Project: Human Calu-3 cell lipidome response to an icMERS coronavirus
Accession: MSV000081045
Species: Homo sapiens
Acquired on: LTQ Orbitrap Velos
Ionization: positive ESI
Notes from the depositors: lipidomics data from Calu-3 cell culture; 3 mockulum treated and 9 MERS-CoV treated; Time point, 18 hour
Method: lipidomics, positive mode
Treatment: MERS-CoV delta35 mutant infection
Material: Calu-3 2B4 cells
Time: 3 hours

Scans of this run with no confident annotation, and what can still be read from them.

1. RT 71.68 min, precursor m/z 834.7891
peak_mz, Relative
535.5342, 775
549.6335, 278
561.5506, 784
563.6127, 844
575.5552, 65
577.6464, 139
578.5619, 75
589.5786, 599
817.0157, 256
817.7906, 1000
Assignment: Ion formula probably C53H104NO5+.

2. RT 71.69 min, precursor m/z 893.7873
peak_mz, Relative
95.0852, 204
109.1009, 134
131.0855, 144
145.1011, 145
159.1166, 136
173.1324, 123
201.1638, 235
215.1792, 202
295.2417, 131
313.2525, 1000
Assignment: Fragments with one fitting formula: 173.1324 C13H17+, 159.1166 C12H15+, 145.1011 C11H13+, 131.0855 C10H11+, 109.1009 C8H13+, 95.0852 C7H11+.

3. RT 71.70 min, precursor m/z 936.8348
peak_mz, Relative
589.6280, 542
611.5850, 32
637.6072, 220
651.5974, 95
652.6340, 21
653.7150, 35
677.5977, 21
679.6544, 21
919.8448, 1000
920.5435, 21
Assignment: Ion formula probably C61H110NO5+. This scan alone may not settle the call. Some main peaks are unassigned, so the spectrum may be mixed.

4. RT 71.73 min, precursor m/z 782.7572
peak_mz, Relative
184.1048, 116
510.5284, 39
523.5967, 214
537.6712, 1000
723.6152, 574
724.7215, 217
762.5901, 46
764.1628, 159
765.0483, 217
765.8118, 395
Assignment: Ion formula C49H100NO5+; adduct and structure open. This scan alone may not settle the call. Some main peaks are unassigned, so the spectrum may be mixed.

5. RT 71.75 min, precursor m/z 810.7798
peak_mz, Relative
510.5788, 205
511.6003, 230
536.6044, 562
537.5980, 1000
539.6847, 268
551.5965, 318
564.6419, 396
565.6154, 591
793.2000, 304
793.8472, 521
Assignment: Ion formula probably C51H102NO5+. What was isolated is the M+2 isotope of that ion.

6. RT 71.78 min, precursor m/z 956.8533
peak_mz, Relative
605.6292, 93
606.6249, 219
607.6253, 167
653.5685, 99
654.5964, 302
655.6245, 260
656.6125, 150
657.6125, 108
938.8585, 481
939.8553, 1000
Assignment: Ion formula probably C61H112NO6+. What was isolated is the M+2 isotope of that ion.

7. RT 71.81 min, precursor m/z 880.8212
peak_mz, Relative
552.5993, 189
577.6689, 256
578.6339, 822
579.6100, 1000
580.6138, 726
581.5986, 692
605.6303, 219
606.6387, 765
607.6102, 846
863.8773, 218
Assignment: Ion formula probably C55H108NO6+. What was isolated is the M+2 isotope of that ion.

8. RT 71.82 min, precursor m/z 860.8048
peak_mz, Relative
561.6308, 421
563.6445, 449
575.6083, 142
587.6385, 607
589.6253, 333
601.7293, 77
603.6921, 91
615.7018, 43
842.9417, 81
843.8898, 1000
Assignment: Ion formula probably C55H106NO5+. This scan alone may not settle the call.

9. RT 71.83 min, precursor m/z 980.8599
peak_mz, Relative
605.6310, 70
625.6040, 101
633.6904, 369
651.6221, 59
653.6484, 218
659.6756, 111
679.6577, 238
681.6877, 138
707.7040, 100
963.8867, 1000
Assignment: Ion formula probably C63H114NO6+.

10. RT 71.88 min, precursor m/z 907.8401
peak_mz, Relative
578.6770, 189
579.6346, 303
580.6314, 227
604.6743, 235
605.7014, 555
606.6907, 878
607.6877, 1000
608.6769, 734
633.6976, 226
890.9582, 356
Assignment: Ion formula probably C56H111N2O6+. This ion alone may not settle the call.

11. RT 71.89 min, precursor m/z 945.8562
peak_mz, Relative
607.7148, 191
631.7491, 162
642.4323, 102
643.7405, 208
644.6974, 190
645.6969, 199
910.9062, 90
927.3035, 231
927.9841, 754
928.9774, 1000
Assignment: Ion formula probably C59H113N2O6+. This ion alone may not settle the call. Some main peaks are unassigned, so the spectrum may be mixed.

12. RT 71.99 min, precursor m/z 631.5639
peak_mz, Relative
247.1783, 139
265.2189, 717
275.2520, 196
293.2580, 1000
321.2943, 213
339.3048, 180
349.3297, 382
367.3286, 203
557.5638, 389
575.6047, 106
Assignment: Ion formula C41H75O4+; adduct and structure open. This scan alone may not settle the call.

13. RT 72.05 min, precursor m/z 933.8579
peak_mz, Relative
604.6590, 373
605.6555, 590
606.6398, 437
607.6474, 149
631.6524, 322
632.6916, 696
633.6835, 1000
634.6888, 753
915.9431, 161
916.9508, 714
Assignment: Ion formula probably C58H113N2O6+. This ion alone may not settle the call.

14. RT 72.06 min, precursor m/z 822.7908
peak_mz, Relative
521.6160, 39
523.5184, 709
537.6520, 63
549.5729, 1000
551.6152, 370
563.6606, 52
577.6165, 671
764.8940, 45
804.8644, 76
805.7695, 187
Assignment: Ion formula probably C52H104NO5+. This scan alone may not settle the call.

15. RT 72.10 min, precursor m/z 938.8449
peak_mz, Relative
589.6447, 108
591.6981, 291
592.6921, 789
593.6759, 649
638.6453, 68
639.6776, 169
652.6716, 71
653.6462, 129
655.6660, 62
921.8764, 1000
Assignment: Ion formula probably C61H110NO5+. What was isolated is the M+2 isotope of that ion.
